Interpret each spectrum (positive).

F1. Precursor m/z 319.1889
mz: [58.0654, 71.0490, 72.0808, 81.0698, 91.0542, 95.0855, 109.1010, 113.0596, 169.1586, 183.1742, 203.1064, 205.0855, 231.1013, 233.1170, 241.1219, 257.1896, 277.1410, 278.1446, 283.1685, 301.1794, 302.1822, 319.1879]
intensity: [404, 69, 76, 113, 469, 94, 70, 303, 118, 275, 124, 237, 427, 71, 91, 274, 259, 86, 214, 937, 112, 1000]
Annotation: Losses from the precursor: H2O to 301.1794, 2 H2O to 283.1685, C3H6 to 277.1410. Low-mass fragments fit 169.1586 C11H21O+, 113.0596 C6H9O2+, 109.1010 C8H13+, 95.0855 C7H11+, 91.0542 C7H7+, 81.0698 C6H9+, 72.0808 C4H10N+, 71.0490 C4H7O+, 58.0654 C3H8N+. Commonly read as 91.0542 (benzyl or tropylium), though other structures fit. Tentative formulas, best first: C14H28ClN4O2+, score 0.13. It comes off at 5.4 min.

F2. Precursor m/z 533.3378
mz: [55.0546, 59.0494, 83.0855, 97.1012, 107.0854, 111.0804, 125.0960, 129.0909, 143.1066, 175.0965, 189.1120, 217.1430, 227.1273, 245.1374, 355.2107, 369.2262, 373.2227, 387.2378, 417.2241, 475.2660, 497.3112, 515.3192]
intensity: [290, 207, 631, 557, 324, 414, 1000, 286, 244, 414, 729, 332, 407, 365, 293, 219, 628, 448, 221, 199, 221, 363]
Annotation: Low-mass fragments fit 143.1066 C8H15O2+, 129.0909 C7H13O2+, 125.0960 C8H13O+, 111.0804 C7H11O+, 107.0854 C8H11+, 97.1012 C7H13+, 83.0855 C6H11+, 59.0494 C3H7O+, 55.0546 C4H7+. It comes off at 5.4 min.

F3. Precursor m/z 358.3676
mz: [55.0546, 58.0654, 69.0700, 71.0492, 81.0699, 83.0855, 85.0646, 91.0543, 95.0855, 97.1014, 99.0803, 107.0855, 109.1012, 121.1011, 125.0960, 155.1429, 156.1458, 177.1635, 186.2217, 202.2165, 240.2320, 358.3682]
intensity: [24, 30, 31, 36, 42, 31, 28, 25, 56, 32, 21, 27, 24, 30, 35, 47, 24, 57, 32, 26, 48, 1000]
ann: ["C4H7+", "C3H8N+", "C5H9+", "C4H7O+", "C6H9+", "C6H11+", "C5H9O+", null, "C7H11+", "C7H13+", "C6H11O+", "C8H11+", "C8H13+", "C9H13+", "C8H13O+", "C10H19O+", null, "C13H21+ loss of C9H27NO2", "C12H28N+ loss of C10H20O2", "C12H28NO+ loss of C10H20O", null, "C22H48NO2+ (precursor)"]
Annotation: Ion formula probably C22H48NO2+. This scan alone may not settle the call. It comes off at 5.4 min.

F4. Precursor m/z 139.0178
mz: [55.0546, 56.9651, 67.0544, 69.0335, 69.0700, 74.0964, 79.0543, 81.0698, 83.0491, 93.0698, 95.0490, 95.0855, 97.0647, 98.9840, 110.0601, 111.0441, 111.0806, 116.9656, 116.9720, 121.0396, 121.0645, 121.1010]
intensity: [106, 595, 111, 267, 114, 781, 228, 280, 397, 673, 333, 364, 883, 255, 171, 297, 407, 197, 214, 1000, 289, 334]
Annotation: Low-mass fragments fit 55.0546 C4H7+. It comes off at 5.4 min.

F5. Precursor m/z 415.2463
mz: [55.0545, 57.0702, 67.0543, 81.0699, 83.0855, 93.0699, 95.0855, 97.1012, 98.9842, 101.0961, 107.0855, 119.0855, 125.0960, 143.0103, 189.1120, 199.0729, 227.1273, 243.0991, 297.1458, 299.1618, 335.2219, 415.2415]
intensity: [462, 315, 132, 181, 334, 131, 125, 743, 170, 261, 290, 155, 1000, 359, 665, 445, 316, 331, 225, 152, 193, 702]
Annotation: Low-mass fragments fit 125.0960 C8H13O+, 119.0855 C9H11+, 107.0855 C8H11+, 101.0961 C6H13O+, 97.1012 C7H13+, 95.0855 C7H11+, 93.0699 C7H9+, 83.0855 C6H11+, 81.0699 C6H9+, 67.0543 C5H7+, 57.0702 C4H9+, 55.0545 C4H7+. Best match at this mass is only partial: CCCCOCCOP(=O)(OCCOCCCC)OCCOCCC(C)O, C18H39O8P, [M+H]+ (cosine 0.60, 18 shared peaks). It comes off at 5.4 min.

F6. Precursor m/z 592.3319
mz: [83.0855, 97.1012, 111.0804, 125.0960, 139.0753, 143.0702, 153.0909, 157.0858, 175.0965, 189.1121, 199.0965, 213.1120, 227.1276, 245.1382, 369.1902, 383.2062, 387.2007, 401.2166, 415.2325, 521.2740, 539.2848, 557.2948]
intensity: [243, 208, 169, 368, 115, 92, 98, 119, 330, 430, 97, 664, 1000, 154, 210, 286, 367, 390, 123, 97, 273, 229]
ann: ["C6H11+", "C7H13+", "C7H11O+", "C8H13O+", "C8H11O2+", "C7H11O3+", "C9H13O2+", "C8H13O3+", "C8H15O4+", "C9H17O4+", "C10H15O4+", "C11H17O4+", "C12H19O4+", "C12H21O5+", "C19H29O7+", "C20H31O7+", "C19H31O8+", "C20H33O8+ loss of C8H17NO4", "C21H35O8+ loss of C7H15NO4", "C28H41O9+ loss of H9NO3", "C28H43O10+ loss of 2 H2O + NH3", "C28H45O11+ loss of H2O + NH3"]
Annotation: Ion formula probably C28H50NO12+. It comes off at 5.4 min.

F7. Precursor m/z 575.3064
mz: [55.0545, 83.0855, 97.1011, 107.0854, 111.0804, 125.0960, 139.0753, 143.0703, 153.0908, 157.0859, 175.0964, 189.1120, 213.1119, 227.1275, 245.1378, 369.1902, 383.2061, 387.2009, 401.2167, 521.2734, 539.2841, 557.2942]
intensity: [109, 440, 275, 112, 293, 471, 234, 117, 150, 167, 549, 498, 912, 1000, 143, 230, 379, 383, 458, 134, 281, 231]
ann: ["C4H7+", "C6H11+", "C7H13+", "C8H11+", "C7H11O+", "C8H13O+", "C8H11O2+", "C7H11O3+", "C9H13O2+", "C8H13O3+", "C8H15O4+", "C9H17O4+", "C11H17O4+", "C12H19O4+", "C12H21O5+", "C19H29O7+", "C20H31O7+ loss of C8H16O5", "C19H31O8+ loss of C9H16O4", "C20H33O8+ loss of C8H14O4", "C28H41O9+ loss of 3 H2O", "C28H43O10+ loss of 2 H2O", "C28H45O11+ loss of H2O"]
Annotation: Ion formula probably C28H47O12+. It comes off at 5.4 min.

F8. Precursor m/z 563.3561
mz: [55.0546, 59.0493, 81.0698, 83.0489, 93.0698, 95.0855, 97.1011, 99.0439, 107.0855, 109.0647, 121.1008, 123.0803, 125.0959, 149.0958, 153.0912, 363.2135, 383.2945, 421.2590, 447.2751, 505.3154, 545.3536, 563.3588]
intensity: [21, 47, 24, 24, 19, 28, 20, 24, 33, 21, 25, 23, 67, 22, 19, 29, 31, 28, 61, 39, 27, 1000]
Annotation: Low-mass fragments fit 153.0912 C9H13O2+, 149.0958 C10H13O+, 125.0959 C8H13O+, 123.0803 C8H11O+, 121.1008 C9H13+, 109.0647 C7H9O+, 107.0855 C8H11+, 99.0439 C5H7O2+, 97.1011 C7H13+, 95.0855 C7H11+, 93.0698 C7H9+, 83.0489 C5H7O+, 81.0698 C6H9+, 59.0493 C3H7O+, 55.0546 C4H7+. It comes off at 5.4 min.

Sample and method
Source given for the study: built environment
Acquired on: Q Exactive
Surface location: floor_office
Extract: 50% ethanol
Setting: research building
Material: cloth surface swab
Method: C18 positive ESI Q Exactive Plus
Dataset: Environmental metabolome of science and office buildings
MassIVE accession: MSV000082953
